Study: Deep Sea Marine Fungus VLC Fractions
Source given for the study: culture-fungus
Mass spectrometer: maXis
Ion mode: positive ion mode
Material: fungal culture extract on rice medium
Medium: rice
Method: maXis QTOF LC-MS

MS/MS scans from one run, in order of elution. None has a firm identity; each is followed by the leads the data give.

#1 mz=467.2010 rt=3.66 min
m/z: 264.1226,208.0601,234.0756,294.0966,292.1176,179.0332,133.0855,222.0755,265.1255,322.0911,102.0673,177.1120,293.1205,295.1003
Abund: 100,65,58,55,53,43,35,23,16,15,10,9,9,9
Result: Neutral losses: C8H13NO5 to 264.1226. By mass alone: 133.0855 C6H13O3+. Often a marker: 133.0855 (polyethylene glycol unit); isomers are possible.

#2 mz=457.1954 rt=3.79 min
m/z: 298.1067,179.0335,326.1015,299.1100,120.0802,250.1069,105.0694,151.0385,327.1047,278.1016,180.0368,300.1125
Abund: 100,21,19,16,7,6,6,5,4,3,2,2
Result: C24H29N2O7+; most likely C24H28N2O7 as [M+H]+. No structure assigned. Likely class: Carboxylic acids and derivatives. Estimated probability 0.89.
Fragment ions: 105.0694: C8H9+; 120.0802: C8H10N+; 151.0385: C8H7O3+; 250.1069: C13H16NO4+; 298.1067: C17H16NO4+; 326.1015: C18H16NO5+
Ranked candidates for C24H28N2O7 [M+H]+: Cc1c(O)c(O)c(O)c2c1C(=O)N(C(Cc1ccccc1)C(=O)NC(CC(C)C)C(=O)O)C2 (in silico) 0.11; none of these 0.89

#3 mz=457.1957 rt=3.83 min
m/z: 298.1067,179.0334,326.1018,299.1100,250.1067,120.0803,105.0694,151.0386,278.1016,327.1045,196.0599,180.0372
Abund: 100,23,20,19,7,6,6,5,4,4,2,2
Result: C24H29N2O7+; most likely C24H28N2O7 as [M+H]+. No structure assigned. Likely class: Carboxylic acids and derivatives. Estimated probability 0.88.
Fragment ions: 105.0694: C8H9+; 120.0803: C8H10N+; 151.0386: C8H7O3+; 250.1067: C13H16NO4+; 298.1067: C17H16NO4+; 326.1018: C18H16NO5+
Ranked candidates for C24H28N2O7 [M+H]+: Cc1c(O)c(O)c(O)c2c1C(=O)N(C(Cc1ccccc1)C(=O)NC(CC(C)C)C(=O)O)C2 (in silico) 0.11; none of these 0.89

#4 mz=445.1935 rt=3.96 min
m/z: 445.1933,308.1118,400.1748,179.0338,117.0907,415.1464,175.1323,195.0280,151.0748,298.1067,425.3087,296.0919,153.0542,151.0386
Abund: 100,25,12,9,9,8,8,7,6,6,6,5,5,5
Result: By mass alone: 153.0542 C8H9O3+, 117.0907 C6H13O2+.

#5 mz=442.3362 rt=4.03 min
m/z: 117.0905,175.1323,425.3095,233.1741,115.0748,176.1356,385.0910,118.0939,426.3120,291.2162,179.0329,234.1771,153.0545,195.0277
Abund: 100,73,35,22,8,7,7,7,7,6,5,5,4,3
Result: [M+NH4]+ of C21H44O8, probably PPG (7), CC(O)COC(C)COC(C)COC(C)COC(C)COC(C)COC(C)CO. Likely class: Organooxygen compounds. Estimated probability 0.73.
Fragment ions: 115.0748: C6H11O2+; 117.0905: C6H13O2+; 153.0545: C8H9O3+; 175.1323: C9H19O3+; 233.1741: C12H25O4+; 425.3095: C21H45O8+ (loss of NH3)
Ranked candidates for C21H44O8 [M+NH4]+: PPG (7), CC(O)COC(C)COC(C)COC(C)COC(C)COC(C)COC(C)CO 0.73; CC(O)COCC(C)OCC(C)OCC(C)OCC(C)OCC(C)OCC(C)O 0.04; none of these 0.23

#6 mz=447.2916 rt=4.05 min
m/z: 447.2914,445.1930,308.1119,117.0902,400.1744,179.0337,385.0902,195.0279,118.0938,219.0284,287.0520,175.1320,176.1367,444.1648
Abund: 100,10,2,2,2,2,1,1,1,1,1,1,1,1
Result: The ion is C21H44NaO8+. This ion alone may not settle the call.

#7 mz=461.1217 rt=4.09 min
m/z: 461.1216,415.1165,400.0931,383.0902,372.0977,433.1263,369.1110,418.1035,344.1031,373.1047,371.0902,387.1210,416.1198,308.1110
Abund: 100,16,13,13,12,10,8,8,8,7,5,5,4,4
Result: Best ion formula, uncertain: C26H21O8+. Estimated probability 0.84.
Fragment ions: 344.1031: C22H16O4+•; 369.1110: C24H17O4+ (loss of C2H4O4); 371.0902: C23H15O5+ (loss of C3H6O3); 372.0977: C23H16O5+•; 373.1047: C23H17O5+ (loss of C3H4O3); 383.0902: C24H15O5+ (loss of C2H6O3); 387.1210: C24H19O5+ (loss of C2H2O3); 400.0931: C24H16O6+•; 415.1165: C25H19O6+ (loss of CH2O2); 418.1035: C24H18O7+•; 433.1263: C25H21O7+ (loss of CO); 461.1216: C26H21O8+ (precursor)

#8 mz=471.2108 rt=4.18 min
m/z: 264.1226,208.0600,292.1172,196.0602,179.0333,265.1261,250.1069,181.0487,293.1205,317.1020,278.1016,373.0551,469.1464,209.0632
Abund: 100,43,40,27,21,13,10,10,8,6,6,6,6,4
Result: C25H31N2O7+; most likely C25H30N2O7 as [M+H]+. No structure assigned. Likely class: Carboxylic acids and derivatives. Estimated probability 0.87.
Fragment ions: 196.0602: C9H10NO4+; 208.0600: C10H10NO4+; 250.1069: C13H16NO4+; 264.1226: C14H18NO4+; 278.1016: C14H16NO5+; 292.1172: C15H18NO5+

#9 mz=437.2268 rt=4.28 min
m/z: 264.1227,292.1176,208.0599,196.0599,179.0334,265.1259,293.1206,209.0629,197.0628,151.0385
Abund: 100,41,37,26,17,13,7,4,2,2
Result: C22H33N2O7+; most likely C22H32N2O7 as [M+H]+. No structure assigned. Likely class: Carboxylic acids and derivatives. Estimated probability 0.85.
Fragment ions: 196.0599: C9H10NO4+; 208.0599: C10H10NO4+; 264.1227: C14H18NO4+; 292.1176: C15H18NO5+

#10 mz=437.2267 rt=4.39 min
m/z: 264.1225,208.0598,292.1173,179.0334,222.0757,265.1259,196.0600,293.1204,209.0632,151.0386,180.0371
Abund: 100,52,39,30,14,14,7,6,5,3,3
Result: C22H33N2O7+; most likely C22H32N2O7 as [M+H]+. No structure assigned. Likely class: Carboxylic acids and derivatives. Estimated probability 0.85.
Fragment ions: 196.0600: C9H10NO4+; 208.0598: C10H10NO4+; 222.0757: C11H12NO4+; 264.1225: C14H18NO4+; 292.1173: C15H18NO5+

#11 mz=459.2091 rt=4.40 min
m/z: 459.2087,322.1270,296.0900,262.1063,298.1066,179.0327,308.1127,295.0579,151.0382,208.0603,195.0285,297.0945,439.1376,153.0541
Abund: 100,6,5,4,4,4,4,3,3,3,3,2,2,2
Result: C22H32N2NaO7+; most likely C22H32N2O7 as [M+Na]+. No structure assigned. Likely class: Carboxylic acids and derivatives. This ion alone may not settle the call. Estimated probability 0.77.
Fragment ions: 151.0382: C8H7O3+; 153.0541: C8H9O3+; 195.0285: C9H7O5+; 208.0603: C10H10NO4+; 262.1063: C14H16NO4+; 308.1127: C15H18NO6+; 322.1270: C16H20NO6+; 459.2087: C22H32N2NaO7+ (precursor)

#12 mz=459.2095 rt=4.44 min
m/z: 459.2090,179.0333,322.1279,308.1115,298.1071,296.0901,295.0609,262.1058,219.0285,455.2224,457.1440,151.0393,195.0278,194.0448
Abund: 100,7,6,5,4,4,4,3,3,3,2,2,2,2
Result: No confident match or formula.

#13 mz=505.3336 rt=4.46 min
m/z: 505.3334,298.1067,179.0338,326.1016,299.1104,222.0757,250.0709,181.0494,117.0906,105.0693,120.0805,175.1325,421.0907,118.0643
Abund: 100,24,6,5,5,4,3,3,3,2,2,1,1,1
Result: The ion is C24H50NaO9+. This ion alone may not settle the call.

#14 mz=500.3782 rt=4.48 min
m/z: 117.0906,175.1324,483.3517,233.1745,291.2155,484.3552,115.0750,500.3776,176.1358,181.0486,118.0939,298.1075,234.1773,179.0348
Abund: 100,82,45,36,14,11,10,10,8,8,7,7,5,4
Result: Likely PPG (8), CC(O)COC(C)COC(C)COC(C)COC(C)COC(C)COC(C)COC(C)CO or a close isomer (C24H50O9, [M+NH4]+). Likely class: Organooxygen compounds. Estimated probability 0.90.
Fragment ions: 115.0750: C6H11O2+; 117.0906: C6H13O2+; 175.1324: C9H19O3+; 233.1745: C12H25O4+; 483.3517: C24H51O9+ (loss of NH3); 500.3776: C24H54NO9+ (precursor)
Ranked candidates for C24H50O9 [M+NH4]+: PPG (8), CC(O)COC(C)COC(C)COC(C)COC(C)COC(C)COC(C)COC(C)CO 0.44; CC(O)COC(C)COC(C)COC(C)COCC(C)OCC(C)OCC(C)OCC(C)O 0.08; OCCCOCCCOCCCOCCCOCCCOCCCOCCCOCCCO 0.04; none of these 0.44

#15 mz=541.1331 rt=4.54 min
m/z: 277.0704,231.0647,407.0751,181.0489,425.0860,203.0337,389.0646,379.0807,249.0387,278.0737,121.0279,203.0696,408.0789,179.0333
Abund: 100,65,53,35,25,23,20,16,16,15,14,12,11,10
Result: C27H25O12+; most likely C27H24O12 as [M+H]+. No structure assigned. Estimated probability 0.86.
Fragment ions: 121.0279: C7H5O2+; 203.0337: C11H7O4+; 203.0696: C12H11O3+; 231.0647: C13H11O4+; 249.0387: C12H9O6+; 277.0704: C14H13O6+; 379.0807: C21H15O7+; 389.0646: C22H13O7+; 407.0751: C22H15O8+; 425.0860: C22H17O9+

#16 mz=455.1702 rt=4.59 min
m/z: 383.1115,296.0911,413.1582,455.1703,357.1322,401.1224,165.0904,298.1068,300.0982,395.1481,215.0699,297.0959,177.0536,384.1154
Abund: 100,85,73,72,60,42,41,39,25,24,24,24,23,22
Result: Neutral losses: C2H4O2 to 395.1481. By mass alone: 165.0904 C10H13O2+. Tentative formulas, best first: C26H23N4O4+ (80% of fragment height).

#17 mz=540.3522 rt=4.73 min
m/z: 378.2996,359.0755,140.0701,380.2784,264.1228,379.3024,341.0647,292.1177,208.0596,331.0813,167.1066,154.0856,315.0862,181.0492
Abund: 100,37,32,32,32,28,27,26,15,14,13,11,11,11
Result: Neutral losses: C6H10O5 to 378.2996. By mass alone: 167.1066 C10H15O2+, 154.0856 C8H12NO2+, 140.0701 C7H10NO2+.

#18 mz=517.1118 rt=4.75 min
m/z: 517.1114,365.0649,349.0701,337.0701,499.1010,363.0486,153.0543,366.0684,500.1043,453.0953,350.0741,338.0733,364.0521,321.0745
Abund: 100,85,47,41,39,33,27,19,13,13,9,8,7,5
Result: Best ion formula, uncertain: C28H21O10+. Estimated probability 0.52.
Fragment ions: 153.0543: C8H9O3+; 321.0745: C19H13O5+; 337.0701: C19H13O6+; 349.0701: C20H13O6+; 363.0486: C20H11O7+; 365.0649: C20H13O7+; 453.0953: C27H17O7+ (loss of CH2O2 + H2O); 499.1010: C28H19O9+ (loss of H2O); 517.1114: C28H21O10+ (precursor)

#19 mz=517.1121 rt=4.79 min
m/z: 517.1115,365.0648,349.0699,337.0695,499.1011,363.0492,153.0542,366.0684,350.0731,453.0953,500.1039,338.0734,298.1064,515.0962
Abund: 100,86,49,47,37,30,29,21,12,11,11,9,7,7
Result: Best ion formula, uncertain: C28H21O10+. Estimated probability 0.52.
Fragment ions: 153.0542: C8H9O3+; 337.0695: C19H13O6+; 349.0699: C20H13O6+; 363.0492: C20H11O7+; 365.0648: C20H13O7+; 453.0953: C27H17O7+ (loss of CH2O2 + H2O); 499.1011: C28H19O9+ (loss of H2O); 517.1115: C28H21O10+ (precursor)

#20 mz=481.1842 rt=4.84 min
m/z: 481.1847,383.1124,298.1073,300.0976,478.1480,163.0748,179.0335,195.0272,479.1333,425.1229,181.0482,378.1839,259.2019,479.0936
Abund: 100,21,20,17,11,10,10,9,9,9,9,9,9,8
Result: Neutral losses: C4H8 to 425.1229.

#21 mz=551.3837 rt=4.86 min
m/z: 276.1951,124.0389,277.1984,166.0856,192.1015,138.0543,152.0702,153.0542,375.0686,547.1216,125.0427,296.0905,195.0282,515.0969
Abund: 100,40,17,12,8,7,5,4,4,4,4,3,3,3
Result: Best ion formula, uncertain: C34H51N2O4+. Estimated probability 0.53.
Fragment ions: 124.0389: C6H6NO2+; 138.0543: C7H8NO2+; 152.0702: C8H10NO2+; 153.0542: C8H9O3+; 166.0856: C9H12NO2+; 192.1015: C11H14NO2+; 276.1951: C17H26NO2+

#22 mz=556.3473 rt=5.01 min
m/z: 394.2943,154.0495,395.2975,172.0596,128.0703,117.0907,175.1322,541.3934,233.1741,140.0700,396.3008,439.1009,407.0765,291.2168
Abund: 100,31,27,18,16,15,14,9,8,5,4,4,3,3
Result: Best ion formula, uncertain: C29H50NO9+. Estimated probability 0.65.
Fragment ions: 117.0907: C6H13O2+; 128.0703: C6H10NO2+; 140.0700: C7H10NO2+; 154.0495: C7H8NO3+; 172.0596: C7H10NO4+; 175.1322: C9H19O3+; 233.1741: C12H25O4+; 394.2943: C23H40NO4+

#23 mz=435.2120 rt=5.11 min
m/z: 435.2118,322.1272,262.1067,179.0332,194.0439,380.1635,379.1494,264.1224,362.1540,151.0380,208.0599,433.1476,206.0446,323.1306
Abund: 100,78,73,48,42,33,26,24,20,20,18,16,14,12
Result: Neutral losses: C4H8 to 379.1494. By mass alone: 151.0380 C8H7O3+. Tentative formulas, best first: C22H31N2O7+ (71% of fragment height).

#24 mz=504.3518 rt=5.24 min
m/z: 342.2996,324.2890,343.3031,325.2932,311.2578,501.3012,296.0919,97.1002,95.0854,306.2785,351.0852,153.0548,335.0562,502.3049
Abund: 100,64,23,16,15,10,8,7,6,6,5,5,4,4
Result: Neutral losses: C6H10O5 to 342.2996, C6H12O6 to 324.2890. By mass alone: 95.0854 C7H11+. Tentative formulas, best first: C26H50NO8+ (54% of fragment height).

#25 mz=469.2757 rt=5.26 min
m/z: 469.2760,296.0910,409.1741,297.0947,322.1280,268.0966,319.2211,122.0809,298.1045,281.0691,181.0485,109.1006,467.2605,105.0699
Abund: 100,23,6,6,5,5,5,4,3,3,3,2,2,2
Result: By mass alone: 122.0809 C4H12NO3+, 109.1006 C8H13+, 105.0699 C8H9+.

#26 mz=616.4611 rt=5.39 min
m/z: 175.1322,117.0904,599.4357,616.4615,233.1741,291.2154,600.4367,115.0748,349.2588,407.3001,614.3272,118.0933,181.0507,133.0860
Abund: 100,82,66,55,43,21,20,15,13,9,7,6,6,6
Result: [M+NH4]+ of C30H62O11, probably PPG (10), CC(O)COC(C)COC(C)COC(C)COC(C)COC(C)COC(C)COC(C)COC(C)COC(C)CO. Likely class: Organooxygen compounds. Estimated probability 0.74.
Fragment ions: 115.0748: C6H11O2+; 117.0904: C6H13O2+; 133.0860: C6H13O3+; 175.1322: C9H19O3+; 233.1741: C12H25O4+; 291.2154: C15H31O5+; 599.4357: C30H63O11+ (loss of NH3); 616.4615: C30H66NO11+ (precursor)
Ranked candidates for C30H62O11 [M+NH4]+: PPG (10), CC(O)COC(C)COC(C)COC(C)COC(C)COC(C)COC(C)COC(C)COC(C)COC(C)CO 0.74; CC(O)COC(C)COC(C)COC(C)COC(C)COCC(C)OCC(C)OCC(C)OCC(C)OCC(C)O 0.07; none of these 0.19

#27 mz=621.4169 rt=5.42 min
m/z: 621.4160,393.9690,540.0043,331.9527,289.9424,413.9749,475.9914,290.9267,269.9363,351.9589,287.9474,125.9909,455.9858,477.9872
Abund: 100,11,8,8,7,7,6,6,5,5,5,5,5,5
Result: Best ion formula, uncertain: C30H62NaO11+. This ion alone may not settle the call.

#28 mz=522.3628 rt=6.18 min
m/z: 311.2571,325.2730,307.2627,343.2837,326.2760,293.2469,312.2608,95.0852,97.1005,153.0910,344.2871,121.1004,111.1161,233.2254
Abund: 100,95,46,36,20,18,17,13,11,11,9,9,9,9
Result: By mass alone: 153.0910 C9H13O2+, 121.1004 C9H13+, 111.1161 C8H15+, 97.1005 C7H13+, 95.0852 C7H11+.

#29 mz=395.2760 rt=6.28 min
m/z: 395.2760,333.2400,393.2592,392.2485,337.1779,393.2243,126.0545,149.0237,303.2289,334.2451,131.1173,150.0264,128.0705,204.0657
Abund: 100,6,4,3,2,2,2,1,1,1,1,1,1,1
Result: By mass alone: 131.1173 C6H15N2O+, 128.0705 C6H10NO2+, 126.0545 C6H8NO2+.
